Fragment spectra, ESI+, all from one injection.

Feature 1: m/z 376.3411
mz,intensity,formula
341.3051,100,C21H41O3+ (loss of H2O + NH3)
300.8383,11,
267.2666,26,
232.1630,9,
117.0186,9,
97.1015,12,C7H13+
95.0857,22,C7H11+
85.1006,18,C6H13+
81.0695,12,C6H9+
71.0854,23,C5H11+
57.0700,31,C4H9+
Result: Likely the lipid MG 18:0 (C21H42O4, [M+NH4]+).

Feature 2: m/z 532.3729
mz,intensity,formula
532.3754,40,precursor
473.3020,70,C23H47NaO6P+ (loss of C3H9N)
419.2316,20,
104.1066,100,C5H14NO+
86.0970,20,C5H12N+
60.0811,71,C3H10N+
Result: Likely the lipid LPC O-18:0 (C26H56NO6P, [M+Na]+).

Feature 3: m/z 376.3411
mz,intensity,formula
341.3041,100,C21H41O3+ (loss of H2O + NH3)
267.2693,26,C18H35O+ (loss of C3H11NO3)
264.1572,11,
109.1020,12,C8H13+
95.0859,23,C7H11+
85.8938,9,
85.1014,18,C6H13+
83.0853,14,C6H11+
71.0860,36,C5H11+
57.0703,32,C4H9+
Result: Likely the lipid MG 18:0 (C21H42O4, [M+NH4]+).

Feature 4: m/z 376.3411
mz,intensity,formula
341.3043,100,C21H41O3+ (loss of H2O + NH3)
330.1795,24,
312.1727,22,
285.2777,10,C18H37O2+ (loss of C3H9NO2)
267.2722,25,
137.1324,15,C10H17+
109.1003,15,C8H13+
97.1024,12,
95.0860,26,C7H11+
85.1017,22,C6H13+
81.0706,20,C6H9+
71.0861,29,C5H11+
69.0707,11,C5H9+
57.0705,22,C4H9+
Result: Tentatively the lipid MG 18:0 (C21H42O4, [M+NH4]+).

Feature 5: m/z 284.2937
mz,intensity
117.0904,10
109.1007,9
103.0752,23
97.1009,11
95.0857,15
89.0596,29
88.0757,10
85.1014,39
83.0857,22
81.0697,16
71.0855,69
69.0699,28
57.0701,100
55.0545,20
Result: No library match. Ranked ion formulas (unconfirmed): C18H38NO+ (score 0.63, explains 81%). Top candidate: [M+H]+ of C18H37NO. Under C18H38NO+: peaks explained: 109.1007 C8H13+, 97.1009 C7H13+, 95.0857 C7H11+, 88.0757 C4H10NO+, 85.1014 C6H13+, 83.0857 C6H11+, 81.0697 C6H9+, 71.0855 C5H11+, 69.0699 C5H9+, 57.0701 C4H9+, 55.0545 C4H7+.

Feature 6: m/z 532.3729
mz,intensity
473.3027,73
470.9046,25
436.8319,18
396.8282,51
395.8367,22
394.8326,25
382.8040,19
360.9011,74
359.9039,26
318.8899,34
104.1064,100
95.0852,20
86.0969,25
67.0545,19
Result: Tentatively the lipid LPC O-18:0 (C26H56NO6P, [M+Na]+). Much of the strong signal is not assigned to this ion.

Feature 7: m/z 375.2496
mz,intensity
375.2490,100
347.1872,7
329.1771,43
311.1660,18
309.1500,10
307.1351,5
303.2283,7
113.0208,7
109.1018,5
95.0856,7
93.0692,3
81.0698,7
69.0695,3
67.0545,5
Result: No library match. Formula: undetermined. Fragments with one fitting formula: 109.1018 C8H13+, 95.0856 C7H11+, 93.0692 C7H9+, 81.0698 C6H9+, 69.0695 C5H9+, 67.0545 C5H7+.

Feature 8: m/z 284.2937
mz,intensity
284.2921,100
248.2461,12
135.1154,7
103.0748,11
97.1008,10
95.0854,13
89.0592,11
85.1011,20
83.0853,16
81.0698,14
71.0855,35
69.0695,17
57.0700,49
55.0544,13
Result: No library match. Ranked ion formulas (unconfirmed): C18H38NO+ (score 0.47, explains 68%). Fragments with one fitting formula: 97.1008 C7H13+, 85.1011 C6H13+, 83.0853 C6H11+, 81.0698 C6H9+, 71.0855 C5H11+, 69.0695 C5H9+, 57.0700 C4H9+, 55.0544 C4H7+.

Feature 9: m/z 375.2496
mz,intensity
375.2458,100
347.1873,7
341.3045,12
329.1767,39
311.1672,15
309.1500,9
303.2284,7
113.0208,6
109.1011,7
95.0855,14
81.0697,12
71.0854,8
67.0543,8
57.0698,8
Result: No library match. Formula: undetermined. Fragments with one fitting formula: 109.1011 C8H13+, 95.0855 C7H11+, 81.0697 C6H9+, 71.0854 C5H11+, 67.0543 C5H7+, 57.0698 C4H9+.

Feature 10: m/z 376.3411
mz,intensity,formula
341.3038,100,C21H41O3+ (loss of H2O + NH3)
300.9640,15,
267.2676,29,C18H35O+ (loss of C3H11NO3)
231.8461,9,
204.2167,10,
137.1298,11,
106.9905,10,
97.1011,14,C7H13+
95.0853,30,C7H11+
85.1013,20,C6H13+
83.0855,14,C6H11+
81.0698,17,C6H9+
71.0857,17,C5H11+
57.0701,30,C4H9+
Result: Tentatively the lipid MG 18:0 (C21H42O4, [M+NH4]+).

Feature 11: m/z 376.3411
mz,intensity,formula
341.3063,100,C21H41O3+ (loss of H2O + NH3)
330.1817,17,
267.2674,22,C18H35O+ (loss of C3H11NO3)
123.1169,11,C9H15+
109.1011,11,C8H13+
95.0857,20,C7H11+
85.1018,14,C6H13+
81.0697,15,C6H9+
71.0857,20,C5H11+
57.0701,38,C4H9+
Result: Likely the lipid MG 18:0 (C21H42O4, [M+NH4]+).

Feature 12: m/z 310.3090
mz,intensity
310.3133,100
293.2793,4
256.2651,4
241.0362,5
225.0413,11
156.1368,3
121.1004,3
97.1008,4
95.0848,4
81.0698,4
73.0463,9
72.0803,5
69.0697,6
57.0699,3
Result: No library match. Formula: undetermined. Fragments with one fitting formula: 97.1008 C7H13+, 95.0848 C7H11+, 81.0698 C6H9+, 72.0803 C4H10N+, 69.0697 C5H9+, 57.0699 C4H9+.

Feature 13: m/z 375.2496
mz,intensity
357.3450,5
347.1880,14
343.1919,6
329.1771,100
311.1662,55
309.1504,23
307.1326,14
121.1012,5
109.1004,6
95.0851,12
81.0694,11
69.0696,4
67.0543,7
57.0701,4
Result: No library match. Formula: undetermined. Fragments with one fitting formula: 95.0851 C7H11+, 81.0694 C6H9+, 67.0543 C5H7+.

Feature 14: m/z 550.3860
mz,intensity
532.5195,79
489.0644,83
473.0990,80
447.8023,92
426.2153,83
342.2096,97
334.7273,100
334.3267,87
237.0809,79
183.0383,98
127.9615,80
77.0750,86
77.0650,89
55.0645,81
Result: Tentative composition C28H57NO7P+. Much of the strong signal is not assigned to this ion.

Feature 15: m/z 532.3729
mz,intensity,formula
486.2606,29,
473.2981,86,C23H47NaO6P+ (loss of C3H9N)
315.7610,13,
310.3126,15,
301.0378,31,
228.9997,13,
144.9583,14,
104.1070,100,C5H14NO+
86.0963,28,C5H12N+
Result: Likely formula C26H56NO6P ([M+Na]+, ion C26H56NNaO6P+). Class: Glycerophospholipids.

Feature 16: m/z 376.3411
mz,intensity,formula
341.3044,100,C21H41O3+ (loss of H2O + NH3)
333.3458,10,
300.9593,18,
267.2688,30,C18H35O+ (loss of C3H11NO3)
264.7043,12,
131.9389,11,
109.1014,13,C8H13+
97.1021,17,C7H13+
95.0857,25,C7H11+
85.1019,12,C6H13+
81.0700,14,C6H9+
71.0859,26,C5H11+
57.9727,10,
57.0704,25,C4H9+
Result: Likely the lipid MG 18:0 (C21H42O4, [M+NH4]+).

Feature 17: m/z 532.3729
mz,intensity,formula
473.3029,73,
310.3085,14,
301.0388,12,
267.2693,8,C18H35O+
263.7169,10,
207.9454,16,
134.0746,7,
104.1068,100,C5H14NO+
95.0855,10,C7H11+
86.0960,18,C5H12N+
81.0688,8,
Result: Tentatively the lipid LPC O-18:0 (C26H56NO6P, [M+Na]+). This scan alone may not settle the call.

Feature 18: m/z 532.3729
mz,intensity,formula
473.3016,64,C23H47NaO6P+ (loss of C3H9N)
146.9821,6,C2H5NaO4P+
121.1014,4,C9H13+
109.1013,4,
104.1071,100,C5H14NO+
97.1018,5,C7H13+
95.0859,13,C7H11+
93.0700,4,C7H9+
86.0966,28,C5H12N+
81.0701,6,C6H9+
69.0702,5,C5H9+
67.0547,6,C5H7+
57.0702,5,C4H9+
55.0547,5,C4H7+
Result: Likely the lipid LPC O-18:0 (C26H56NO6P, [M+Na]+).

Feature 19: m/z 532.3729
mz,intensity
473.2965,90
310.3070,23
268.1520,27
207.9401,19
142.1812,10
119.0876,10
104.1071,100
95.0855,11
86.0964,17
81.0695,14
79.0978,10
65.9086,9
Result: Ion formula C26H56NNaO6P+; adduct and structure open. This scan alone may not settle the call.

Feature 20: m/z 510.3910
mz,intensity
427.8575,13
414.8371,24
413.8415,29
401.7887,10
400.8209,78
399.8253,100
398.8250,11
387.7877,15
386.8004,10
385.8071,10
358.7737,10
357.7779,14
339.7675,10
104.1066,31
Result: Likely formula C26H56NO6P ([M+H]+, ion C26H57NO6P+). Much of the strong signal is not assigned to this ion.

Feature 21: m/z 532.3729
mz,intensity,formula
473.3000,96,C23H47NaO6P+ (loss of C3H9N)
388.4548,8,
301.0323,17,
104.1069,100,C5H14NO+
86.0965,22,C5H12N+
Result: Likely formula C26H56NO6P ([M+Na]+, ion C26H56NNaO6P+). Class: Glycerophospholipids.

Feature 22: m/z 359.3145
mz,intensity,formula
341.3034,100,
109.1012,26,C8H13+
97.1000,21,
95.0852,44,C7H11+
85.1009,46,C6H13+
81.0697,30,C6H9+
71.0855,54,C5H11+
57.0699,56,C4H9+
Result: Likely the lipid MG 18:0 (C21H42O4, [M+H]+).

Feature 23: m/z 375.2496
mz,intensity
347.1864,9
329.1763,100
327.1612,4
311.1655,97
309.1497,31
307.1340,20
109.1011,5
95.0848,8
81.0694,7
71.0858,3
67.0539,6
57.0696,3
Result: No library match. Formula: undetermined. Fragments with one fitting formula: 109.1011 C8H13+, 95.0848 C7H11+, 81.0694 C6H9+, 67.0539 C5H7+.

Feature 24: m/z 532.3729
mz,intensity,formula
486.2686,23,
473.3019,100,C23H47NaO6P+ (loss of C3H9N)
310.3117,11,C20H40NO+
195.0025,13,C3H9NaO6P+
151.0961,12,
104.1071,98,C5H14NO+
86.0967,21,C5H12N+
Result: Likely the lipid LPC O-18:0 (C26H56NO6P, [M+Na]+).

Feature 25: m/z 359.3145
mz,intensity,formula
341.3035,100,C21H41O3+ (loss of H2O)
298.1869,20,
287.2913,19,
137.1358,20,
97.1016,21,C7H13+
95.0857,41,C7H11+
85.1017,36,C6H13+
71.0859,51,C5H11+
57.0705,56,C4H9+
Result: Likely the lipid MG 18:0 (C21H42O4, [M+H]+).

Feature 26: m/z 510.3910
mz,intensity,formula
301.0815,4,
207.8273,5,
184.0727,15,C5H15NO4P+
125.0002,5,C2H6O4P+
104.1067,100,C5H14NO+
89.0595,9,
86.0960,12,C5H12N+
85.0995,5,
Result: Likely formula C26H56NO6P ([M+H]+, ion C26H57NO6P+). Class: Glycerophospholipids.

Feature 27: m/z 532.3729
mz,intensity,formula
532.3712,40,precursor
473.2990,83,C23H47NaO6P+ (loss of C3H9N)
436.8409,6,
396.8281,10,
395.8336,6,
394.8340,7,
360.8992,19,
359.9024,10,
336.8981,6,
318.8850,17,
317.8915,9,
146.9817,8,C2H5NaO4P+
104.1067,100,C5H14NO+
86.0961,20,C5H12N+
Result: Likely formula C26H56NO6P ([M+Na]+, ion C26H56NNaO6P+). Class: Glycerophospholipids. This scan alone may not settle the call.

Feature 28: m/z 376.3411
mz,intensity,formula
349.2652,11,
341.3054,100,C21H41O3+ (loss of H2O + NH3)
267.2700,27,
195.9554,11,
97.1010,15,C7H13+
95.0859,22,C7H11+
85.1000,12,
81.0706,15,C6H9+
73.9563,10,
71.0856,18,C5H11+
57.0700,27,C4H9+
Result: Likely the lipid MG 18:0 (C21H42O4, [M+NH4]+).

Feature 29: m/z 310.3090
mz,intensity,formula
293.2830,49,C20H37O+ (loss of NH3)
241.0361,34,
227.0229,49,
225.0447,100,
107.0522,33,
97.1013,47,C7H13+
95.0858,31,C7H11+
91.0567,38,
83.0852,48,C6H11+
81.0702,31,C6H9+
73.0466,72,
72.0446,32,C3H6NO+
69.0695,39,C5H9+
57.0701,44,C4H9+
Result: Tentative composition C20H40NO+.
